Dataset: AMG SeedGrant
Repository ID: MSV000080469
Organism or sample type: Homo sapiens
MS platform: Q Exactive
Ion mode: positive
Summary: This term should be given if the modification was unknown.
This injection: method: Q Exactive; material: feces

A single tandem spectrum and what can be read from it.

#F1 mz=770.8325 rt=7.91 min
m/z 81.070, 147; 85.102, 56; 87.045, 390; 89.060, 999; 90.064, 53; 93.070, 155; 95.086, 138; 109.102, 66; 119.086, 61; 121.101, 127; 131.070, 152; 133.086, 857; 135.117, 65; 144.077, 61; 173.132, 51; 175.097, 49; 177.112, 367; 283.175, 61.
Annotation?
Small ions: 173.132 C13H17+, 135.117 C10H15+, 131.070 C6H11O3+, 121.101 C9H13+, 119.086 C9H11+, 109.102 C8H13+, 95.086 C7H11+, 93.070 C7H9+, 89.060 C4H9O2+, 87.045 C4H7O2+, 81.070 C6H9+. Often a marker: 89.060 (polyethylene glycol unit); isomers are possible.
